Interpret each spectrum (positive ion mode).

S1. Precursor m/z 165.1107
95.056; 0.06
106.048; 0.06
107.059; 0.17 "C4H8N2Na+ (C2H6N2 lost)"
110.082; 0.10
120.078; 0.10
121.078; 0.09
122.052; 0.05
123.075; 0.08
123.091; 0.09
124.084; 1.00 "C4H11N3Na+ (C2H3N lost)"
125.100; 0.11
135.087; 0.10
136.094; 0.15
137.101; 0.17
138.115; 0.06
146.096; 0.08
147.091; 0.15
148.051; 0.07
148.082; 0.29
148.110; 0.06
150.111; 0.05
161.104; 0.05
165.109; 0.08 "precursor"
Ion formula probably C6H14N4Na+. A better scan would help confirm this. It comes off at 732 s.

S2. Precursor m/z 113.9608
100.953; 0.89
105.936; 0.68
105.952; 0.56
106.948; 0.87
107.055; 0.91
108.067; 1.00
Likely inorganic or metal-containing ion. It comes off at 748 s.

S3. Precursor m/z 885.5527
547.232; 0.57 "C33H31N4O4+"
548.236; 0.22
549.235; 0.05
606.244; 0.05
607.255; 1.00 "C35H35N4O6+"
608.258; 0.38
609.260; 0.06
885.552; 0.29 "precursor"
C55H73N4O6+; most likely C55H72N4O6 as [M+H]+. No structure assigned. Likely class: Tetrapyrroles and derivatives. It comes off at 730 s.
Possible structures for C55H72N4O6 [M+H]+ (probability): C=CC1=C(C)C2=NC1=CC1=NC(=C(CC)C1=CO)C=c1[nH]c3c(c1C)C(=O)C(C(=O)OC)C=3C1=NC(=C2)C(C)C1CCC(=O)OCC=C(C)CCCC(C)CCCC(C)CCCC(C)C 0.30 | C=CC1=C(C)C2=NC1=CC1=NC(=CC3=NC4=C(C5=NC(=C2)C(C)C5CCC(=O)OCC=C(C)CCCC(C)CCCC(C)CCCC(C)C)C(O)(C(=O)OC)C(=O)C4=C3C)C(CC)=C1C 0.07 | C=CC1=C2C=C3N=C(C=c4[nH]c5c(c4C)C(=O)C(C(=O)OC)C=5C4=NC(=CC(=N2)C1=CO)C(C)C4CCC(=O)OCC=C(C)CCCC(C)CCCC(C)CCCC(C)C)C(CC)=C3C 0.04 | not listed 0.59

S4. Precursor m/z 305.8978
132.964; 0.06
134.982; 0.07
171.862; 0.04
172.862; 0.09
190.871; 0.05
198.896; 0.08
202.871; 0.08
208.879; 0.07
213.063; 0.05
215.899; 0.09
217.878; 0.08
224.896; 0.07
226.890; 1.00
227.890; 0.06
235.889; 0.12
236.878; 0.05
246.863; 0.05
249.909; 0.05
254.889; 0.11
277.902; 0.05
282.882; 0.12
Likely inorganic or metal-containing ion. It comes off at 752 s.

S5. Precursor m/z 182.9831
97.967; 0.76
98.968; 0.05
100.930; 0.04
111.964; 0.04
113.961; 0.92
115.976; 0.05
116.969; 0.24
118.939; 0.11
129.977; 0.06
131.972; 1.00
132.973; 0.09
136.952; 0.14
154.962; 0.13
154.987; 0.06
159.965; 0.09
Likely inorganic or metal-containing ion. It comes off at 755 s.

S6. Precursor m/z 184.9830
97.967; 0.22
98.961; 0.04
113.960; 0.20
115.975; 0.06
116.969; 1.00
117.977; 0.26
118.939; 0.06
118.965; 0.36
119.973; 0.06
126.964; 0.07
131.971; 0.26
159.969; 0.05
Likely inorganic or metal-containing ion. It comes off at 747 s.

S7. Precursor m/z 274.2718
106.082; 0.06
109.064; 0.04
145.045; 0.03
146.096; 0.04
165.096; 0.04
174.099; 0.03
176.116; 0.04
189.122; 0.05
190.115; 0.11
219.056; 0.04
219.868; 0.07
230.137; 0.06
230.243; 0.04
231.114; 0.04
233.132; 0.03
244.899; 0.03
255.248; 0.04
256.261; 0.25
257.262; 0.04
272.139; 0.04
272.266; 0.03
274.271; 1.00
Neutral losses: H2O to 256.261. No confident formula. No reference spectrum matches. It comes off at 737 s.

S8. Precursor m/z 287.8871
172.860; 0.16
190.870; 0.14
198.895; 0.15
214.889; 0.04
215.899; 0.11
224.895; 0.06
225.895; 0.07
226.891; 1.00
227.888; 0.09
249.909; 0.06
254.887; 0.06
Likely inorganic or metal-containing ion. It comes off at 752 s.

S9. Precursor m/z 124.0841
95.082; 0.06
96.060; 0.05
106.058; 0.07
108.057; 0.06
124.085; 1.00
Ion formula probably C4H11N3Na+. Possibly formed in the source. It comes off at 731 s.

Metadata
Species: Atta texana
Mass spectrometer: maXis
Run details: material: fungus garden; setting: fungus garden layer C; method: C18 reversed phase LC, maXis Q-TOF, ESI positive; extract: dichloromethane-methanol (2:1)
Dataset: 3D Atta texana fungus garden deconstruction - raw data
Tags: Atta texana, Fungus-growing Atta texana
Repository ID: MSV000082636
